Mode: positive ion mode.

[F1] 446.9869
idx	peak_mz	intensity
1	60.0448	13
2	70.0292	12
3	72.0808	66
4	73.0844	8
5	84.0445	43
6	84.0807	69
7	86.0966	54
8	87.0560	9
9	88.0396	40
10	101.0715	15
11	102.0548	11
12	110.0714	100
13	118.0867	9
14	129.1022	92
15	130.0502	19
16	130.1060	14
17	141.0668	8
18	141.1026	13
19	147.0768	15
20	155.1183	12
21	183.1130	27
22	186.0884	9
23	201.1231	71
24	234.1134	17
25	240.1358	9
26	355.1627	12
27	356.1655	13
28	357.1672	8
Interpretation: Low-mass fragments fit 155.1183 C8H15N2O+, 147.0768 C5H11N2O3+, 141.1026 C7H13N2O+, 130.0502 C5H8NO3+, 129.1022 C6H13N2O+, 118.0867 C5H12NO2+, 110.0714 C5H8N3+, 102.0548 C4H8NO2+, 101.0715 C4H9N2O+, 88.0396 C3H6NO2+, 86.0966 C5H12N+, 84.0807 C5H10N+, 84.0445 C4H6NO+, 72.0808 C4H10N+, 70.0292 C3H4NO+, 60.0448 C2H6NO+. Possible markers: 110.0714 (histidine immonium), 86.0966 (leucine or isoleucine immonium), 84.0807 (lysine or pipecolate immonium). The spectrum may be mixed. RT 4.7 min. Collision energy 32.

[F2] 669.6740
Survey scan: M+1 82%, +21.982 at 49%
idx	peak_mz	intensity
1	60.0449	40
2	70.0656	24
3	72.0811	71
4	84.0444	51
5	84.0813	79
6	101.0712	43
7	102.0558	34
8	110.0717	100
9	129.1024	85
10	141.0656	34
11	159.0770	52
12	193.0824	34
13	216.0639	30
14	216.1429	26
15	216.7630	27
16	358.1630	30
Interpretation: Low-mass fragments fit 159.0770 C6H11N2O3+, 141.0656 C6H9N2O2+, 129.1024 C6H13N2O+, 110.0717 C5H8N3+, 101.0712 C4H9N2O+, 84.0813 C5H10N+, 84.0444 C4H6NO+, 72.0811 C4H10N+, 70.0656 C4H8N+, 60.0449 C2H6NO+. Possible markers: 110.0717 (histidine immonium), 84.0813 (lysine or pipecolate immonium), 84.0444 (glutamate or glutamine fragment). RT 4.7 min. Collision energy 32.

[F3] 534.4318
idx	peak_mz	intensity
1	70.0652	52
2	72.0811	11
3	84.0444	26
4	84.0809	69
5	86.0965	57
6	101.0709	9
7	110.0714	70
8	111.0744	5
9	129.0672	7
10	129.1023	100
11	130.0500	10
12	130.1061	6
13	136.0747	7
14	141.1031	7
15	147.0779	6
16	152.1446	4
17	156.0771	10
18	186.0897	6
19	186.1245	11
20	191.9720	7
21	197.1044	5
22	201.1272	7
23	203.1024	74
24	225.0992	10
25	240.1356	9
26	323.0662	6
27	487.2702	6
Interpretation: Low-mass fragments fit 156.0771 C6H10N3O2+, 130.0500 C5H8NO3+, 129.1023 C6H13N2O+, 110.0714 C5H8N3+, 101.0709 C4H9N2O+, 86.0965 C5H12N+, 84.0809 C5H10N+, 84.0444 C4H6NO+, 72.0811 C4H10N+, 70.0652 C4H8N+. Possible markers: 110.0714 (histidine immonium), 86.0965 (leucine or isoleucine immonium), 84.0809 (lysine or pipecolate immonium). RT 4.7 min. Collision energy 32.

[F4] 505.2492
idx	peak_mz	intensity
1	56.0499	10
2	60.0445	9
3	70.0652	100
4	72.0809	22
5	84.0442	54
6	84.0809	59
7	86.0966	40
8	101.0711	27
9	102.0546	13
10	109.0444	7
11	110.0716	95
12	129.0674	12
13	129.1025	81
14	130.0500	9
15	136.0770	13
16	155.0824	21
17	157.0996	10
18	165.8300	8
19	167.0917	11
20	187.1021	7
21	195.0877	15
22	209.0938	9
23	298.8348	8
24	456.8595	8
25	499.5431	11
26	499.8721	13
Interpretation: Low-mass fragments fit 167.0917 C6H15O5+, 130.0500 C5H8NO3+, 129.1025 C6H13N2O+, 110.0716 C5H8N3+, 102.0546 C4H8NO2+, 101.0711 C4H9N2O+, 86.0966 C5H12N+, 84.0809 C5H10N+, 84.0442 C4H6NO+, 72.0809 C4H10N+, 70.0652 C4H8N+, 60.0445 C2H6NO+, 56.0499 C3H6N+. Possible markers: 110.0716 (histidine immonium), 86.0966 (leucine or isoleucine immonium), 84.0809 (lysine or pipecolate immonium). The spectrum may be mixed. RT 4.8 min. Collision energy 32.

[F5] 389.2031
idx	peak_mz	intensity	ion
1	84.0444	100	C4H6NO+
2	84.0803	64	C5H10N+
3	86.0967	47	C5H12N+
4	101.0709	78	C4H9N2O+
5	104.0538	28
6	110.0713	83	C5H8N3+
7	119.0577	26
8	129.1013	64
9	200.2542	28
10	242.1494	92	C11H20N3O3+
11	243.1360	50	C14H17N3O+•
Interpretation: Tentative composition C16H29N4O7+. Another ion of the same compound would help confirm this. The spectrum may be mixed. RT 4.8 min. Collision energy 32.

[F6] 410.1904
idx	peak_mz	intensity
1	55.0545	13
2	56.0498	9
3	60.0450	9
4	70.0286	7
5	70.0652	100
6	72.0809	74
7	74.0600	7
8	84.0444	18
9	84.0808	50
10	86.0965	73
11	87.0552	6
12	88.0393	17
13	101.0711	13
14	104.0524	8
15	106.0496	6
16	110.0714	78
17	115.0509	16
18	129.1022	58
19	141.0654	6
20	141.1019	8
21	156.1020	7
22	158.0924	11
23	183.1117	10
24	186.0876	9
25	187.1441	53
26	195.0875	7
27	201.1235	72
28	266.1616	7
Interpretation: Low-mass fragments fit 158.0924 C6H12N3O2+, 156.1020 C8H14NO2+, 141.0654 C6H9N2O2+, 129.1022 C6H13N2O+, 115.0509 C4H7N2O2+, 110.0714 C5H8N3+, 106.0496 C3H8NO3+, 101.0711 C4H9N2O+, 88.0393 C3H6NO2+, 87.0552 C3H7N2O+, 86.0965 C5H12N+, 84.0808 C5H10N+, 84.0444 C4H6NO+, 74.0600 C3H8NO+, 72.0809 C4H10N+, 70.0652 C4H8N+, 70.0286 C3H4NO+, 60.0450 C2H6NO+, 56.0498 C3H6N+, 55.0545 C4H7+. Possible markers: 110.0714 (histidine immonium), 86.0965 (leucine or isoleucine immonium), 84.0808 (lysine or pipecolate immonium). The spectrum may be mixed. RT 4.8 min. Collision energy 32.

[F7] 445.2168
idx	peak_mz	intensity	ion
1	60.0444	5	C2H6NO+
2	70.0652	7	C4H8N+
3	72.0810	30	C4H10N+
4	84.0444	28	C4H6NO+
5	84.0808	91	C5H10N+
6	85.0844	5
7	86.0963	25	C5H12N+
8	88.0397	6	C3H6NO2+
9	101.0706	8	C4H9N2O+
10	101.1072	4	C5H13N2+
11	102.0548	8	C4H8NO2+
12	110.0717	19	C5H8N3+
13	129.1023	100	C6H13N2O+
14	130.0494	8	C5H8NO3+
15	130.1059	5
16	147.0765	10	C5H11N2O3+
17	186.1240	12	C8H16N3O2+
18	197.1649	5	C11H21N2O+
19	201.1241	6
20	234.1104	5	C11H17NNaO3+
21	355.1602	9
22	419.2289	5
23	436.2440	4
Interpretation: Ion C19H30N6NaO5+, likely [M+Na]+ of C19H30N6O5; structure open. Likely class: Polypeptides. Another ion of the same compound would help confirm this. The spectrum may be mixed. RT 4.8 min. Collision energy 32.

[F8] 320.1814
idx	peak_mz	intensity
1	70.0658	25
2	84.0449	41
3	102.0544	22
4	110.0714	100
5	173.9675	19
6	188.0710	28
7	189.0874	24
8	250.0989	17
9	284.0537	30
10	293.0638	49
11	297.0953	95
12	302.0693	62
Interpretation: Composition C13H26N3O6+; not identified further. A better scan would help confirm this. Some main peaks are unassigned, so the spectrum may be mixed. RT 4.8 min. Collision energy 32.

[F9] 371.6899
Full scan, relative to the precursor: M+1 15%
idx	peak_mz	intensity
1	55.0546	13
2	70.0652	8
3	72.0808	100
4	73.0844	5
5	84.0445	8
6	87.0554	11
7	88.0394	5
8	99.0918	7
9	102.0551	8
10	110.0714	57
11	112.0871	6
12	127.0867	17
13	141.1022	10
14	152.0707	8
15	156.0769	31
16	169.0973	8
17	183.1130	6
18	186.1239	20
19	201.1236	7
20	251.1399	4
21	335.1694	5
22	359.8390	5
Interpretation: Low-mass fragments fit 169.0973 C8H13N2O2+, 156.0769 C6H10N3O2+, 152.0707 C8H10NO2+, 141.1022 C7H13N2O+, 127.0867 C6H11N2O+, 112.0871 C5H10N3+, 110.0714 C5H8N3+, 102.0551 C4H8NO2+, 99.0918 C5H11N2+, 87.0554 C3H7N2O+, 84.0445 C4H6NO+, 72.0808 C4H10N+, 70.0652 C4H8N+, 55.0546 C4H7+. Possible markers: 110.0714 (histidine immonium). RT 4.9 min. Collision energy 32.

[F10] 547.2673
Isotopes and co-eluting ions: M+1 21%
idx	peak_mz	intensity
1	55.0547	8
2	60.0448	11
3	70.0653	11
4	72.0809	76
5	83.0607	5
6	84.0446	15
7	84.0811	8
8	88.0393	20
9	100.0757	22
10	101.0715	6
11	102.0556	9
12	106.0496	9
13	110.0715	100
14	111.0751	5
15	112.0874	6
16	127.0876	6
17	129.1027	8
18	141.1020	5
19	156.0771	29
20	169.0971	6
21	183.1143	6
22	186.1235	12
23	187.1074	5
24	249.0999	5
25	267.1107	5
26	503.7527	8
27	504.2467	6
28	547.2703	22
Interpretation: Low-mass fragments fit 169.0971 C8H13N2O2+, 156.0771 C6H10N3O2+, 141.1020 C7H13N2O+, 129.1027 C6H13N2O+, 112.0874 C5H10N3+, 110.0715 C5H8N3+, 106.0496 C3H8NO3+, 102.0556 C4H8NO2+, 101.0715 C4H9N2O+, 100.0757 C5H10NO+, 88.0393 C3H6NO2+, 84.0811 C5H10N+, 84.0446 C4H6NO+, 83.0607 C4H7N2+, 72.0809 C4H10N+, 70.0653 C4H8N+, 60.0448 C2H6NO+, 55.0547 C4H7+. Possible markers: 110.0715 (histidine immonium), 84.0446 (glutamate or glutamine fragment). RT 4.9 min. Collision energy 32.

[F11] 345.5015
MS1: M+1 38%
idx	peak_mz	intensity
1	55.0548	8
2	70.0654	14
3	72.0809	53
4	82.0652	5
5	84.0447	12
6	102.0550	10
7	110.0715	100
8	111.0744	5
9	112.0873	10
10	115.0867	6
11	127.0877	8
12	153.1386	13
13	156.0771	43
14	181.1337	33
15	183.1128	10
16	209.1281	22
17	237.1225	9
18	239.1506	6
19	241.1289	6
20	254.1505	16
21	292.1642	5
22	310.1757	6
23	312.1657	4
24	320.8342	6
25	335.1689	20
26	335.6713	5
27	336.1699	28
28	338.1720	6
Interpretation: Low-mass fragments fit 115.0867 C5H11N2O+, 112.0873 C5H10N3+, 110.0715 C5H8N3+, 102.0550 C4H8NO2+, 84.0447 C4H6NO+, 72.0809 C4H10N+, 70.0654 C4H8N+, 55.0548 C4H7+. Possible markers: 110.0715 (histidine immonium). RT 4.9 min. Collision energy 32.

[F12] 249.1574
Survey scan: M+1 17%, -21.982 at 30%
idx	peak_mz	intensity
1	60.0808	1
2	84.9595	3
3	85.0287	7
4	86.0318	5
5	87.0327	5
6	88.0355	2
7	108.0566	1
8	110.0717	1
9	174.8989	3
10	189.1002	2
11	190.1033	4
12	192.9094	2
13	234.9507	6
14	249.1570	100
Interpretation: Low-mass fragments fit 85.0287 C4H5O2+, 60.0808 C3H10N+. Possible markers: 85.0287 (the acylcarnitine marker). RT 4.9 min. Collision energy 32.

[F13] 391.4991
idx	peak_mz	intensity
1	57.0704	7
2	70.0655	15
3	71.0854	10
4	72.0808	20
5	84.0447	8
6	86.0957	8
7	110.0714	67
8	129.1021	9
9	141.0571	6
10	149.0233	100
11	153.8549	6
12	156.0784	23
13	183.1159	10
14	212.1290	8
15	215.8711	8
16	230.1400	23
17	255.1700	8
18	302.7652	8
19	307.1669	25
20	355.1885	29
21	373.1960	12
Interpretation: Low-mass fragments fit 129.1021 C6H13N2O+, 110.0714 C5H8N3+, 84.0447 C4H6NO+, 72.0808 C4H10N+, 71.0854 C5H11+, 70.0655 C4H8N+, 57.0704 C4H9+. Possible markers: 110.0714 (histidine immonium). The spectrum may be mixed. RT 4.9 min. Collision energy 32.

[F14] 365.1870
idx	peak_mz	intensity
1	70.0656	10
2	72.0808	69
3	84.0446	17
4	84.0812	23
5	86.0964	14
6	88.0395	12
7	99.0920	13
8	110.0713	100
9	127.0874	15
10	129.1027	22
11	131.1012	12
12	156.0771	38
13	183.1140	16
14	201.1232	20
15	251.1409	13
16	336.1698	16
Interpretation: Low-mass fragments fit 156.0771 C6H10N3O2+, 129.1027 C6H13N2O+, 110.0713 C5H8N3+, 99.0920 C5H11N2+, 88.0395 C3H6NO2+, 86.0964 C5H12N+, 84.0812 C5H10N+, 84.0446 C4H6NO+, 72.0808 C4H10N+, 70.0656 C4H8N+. Possible markers: 110.0713 (histidine immonium), 84.0812 (lysine or pipecolate immonium), 84.0446 (glutamate or glutamine fragment). RT 4.9 min. Collision energy 32.

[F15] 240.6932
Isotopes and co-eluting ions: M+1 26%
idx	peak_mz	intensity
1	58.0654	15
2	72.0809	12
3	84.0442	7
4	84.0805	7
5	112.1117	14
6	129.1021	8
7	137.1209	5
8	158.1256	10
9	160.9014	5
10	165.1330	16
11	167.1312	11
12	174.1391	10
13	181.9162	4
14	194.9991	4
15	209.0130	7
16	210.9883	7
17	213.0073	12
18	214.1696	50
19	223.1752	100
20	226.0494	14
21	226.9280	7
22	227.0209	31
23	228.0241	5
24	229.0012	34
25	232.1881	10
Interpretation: Unknown. RT 4.9 min. Collision energy 32.

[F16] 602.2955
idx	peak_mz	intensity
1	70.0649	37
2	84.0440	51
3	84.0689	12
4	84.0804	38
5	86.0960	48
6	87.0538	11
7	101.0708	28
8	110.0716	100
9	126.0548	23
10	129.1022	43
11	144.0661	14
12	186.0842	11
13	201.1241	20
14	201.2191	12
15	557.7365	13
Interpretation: Low-mass fragments fit 144.0661 C6H10NO3+, 129.1022 C6H13N2O+, 126.0548 C6H8NO2+, 110.0716 C5H8N3+, 101.0708 C4H9N2O+, 86.0960 C5H12N+, 84.0804 C5H10N+, 84.0440 C4H6NO+, 70.0649 C4H8N+. Possible markers: 110.0716 (histidine immonium), 86.0960 (leucine or isoleucine immonium), 84.0804 (lysine or pipecolate immonium). RT 4.9 min. Collision energy 32.

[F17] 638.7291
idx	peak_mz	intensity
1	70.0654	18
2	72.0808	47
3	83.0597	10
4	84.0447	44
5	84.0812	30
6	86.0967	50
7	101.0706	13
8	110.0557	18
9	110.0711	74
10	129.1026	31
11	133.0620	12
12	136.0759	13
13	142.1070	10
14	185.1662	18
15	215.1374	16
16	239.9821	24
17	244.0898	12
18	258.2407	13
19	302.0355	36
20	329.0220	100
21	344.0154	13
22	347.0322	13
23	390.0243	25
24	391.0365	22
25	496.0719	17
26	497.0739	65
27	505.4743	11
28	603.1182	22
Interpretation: Low-mass fragments fit 136.0759 C8H10NO+, 129.1026 C6H13N2O+, 110.0711 C5H8N3+, 101.0706 C4H9N2O+, 86.0967 C5H12N+, 84.0812 C5H10N+, 84.0447 C4H6NO+, 72.0808 C4H10N+, 70.0654 C4H8N+. Possible markers: 110.0711 (histidine immonium), 86.0967 (leucine or isoleucine immonium), 84.0812 (lysine or pipecolate immonium). The spectrum may be mixed. RT 5.0 min. Collision energy 32.

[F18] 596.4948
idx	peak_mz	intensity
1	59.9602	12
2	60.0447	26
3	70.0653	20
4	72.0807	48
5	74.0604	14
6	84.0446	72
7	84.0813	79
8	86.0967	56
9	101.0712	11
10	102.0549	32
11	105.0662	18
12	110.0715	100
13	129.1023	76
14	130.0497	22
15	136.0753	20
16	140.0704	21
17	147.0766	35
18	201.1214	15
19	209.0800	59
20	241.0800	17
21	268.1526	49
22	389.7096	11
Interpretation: Low-mass fragments fit 147.0766 C5H11N2O3+, 140.0704 C7H10NO2+, 130.0497 C5H8NO3+, 129.1023 C6H13N2O+, 110.0715 C5H8N3+, 105.0662 C3H9N2O2+, 102.0549 C4H8NO2+, 101.0712 C4H9N2O+, 86.0967 C5H12N+, 84.0813 C5H10N+, 84.0446 C4H6NO+, 74.0604 C3H8NO+, 72.0807 C4H10N+, 70.0653 C4H8N+, 60.0447 C2H6NO+. Possible markers: 110.0715 (histidine immonium), 86.0967 (leucine or isoleucine immonium), 84.0813 (lysine or pipecolate immonium). The spectrum may be mixed. RT 5.0 min. Collision energy 32.

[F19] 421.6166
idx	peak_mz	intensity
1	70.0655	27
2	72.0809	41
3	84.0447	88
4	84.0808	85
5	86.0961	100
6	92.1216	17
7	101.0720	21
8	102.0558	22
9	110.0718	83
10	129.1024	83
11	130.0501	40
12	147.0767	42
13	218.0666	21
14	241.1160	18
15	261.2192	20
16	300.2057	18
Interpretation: Low-mass fragments fit 147.0767 C5H11N2O3+, 130.0501 C5H8NO3+, 129.1024 C6H13N2O+, 110.0718 C5H8N3+, 86.0961 C5H12N+, 84.0808 C5H10N+, 84.0447 C4H6NO+, 72.0809 C4H10N+, 70.0655 C4H8N+. Possible markers: 110.0718 (histidine immonium), 86.0961 (leucine or isoleucine immonium), 84.0808 (lysine or pipecolate immonium). RT 5.0 min. Collision energy 32.

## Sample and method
MS platform: Thermo Q Exactive HF-X Orbitrap
Study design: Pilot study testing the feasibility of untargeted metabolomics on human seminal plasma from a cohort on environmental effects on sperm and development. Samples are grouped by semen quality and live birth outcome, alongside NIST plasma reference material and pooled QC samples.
Run type: pooled QC
Run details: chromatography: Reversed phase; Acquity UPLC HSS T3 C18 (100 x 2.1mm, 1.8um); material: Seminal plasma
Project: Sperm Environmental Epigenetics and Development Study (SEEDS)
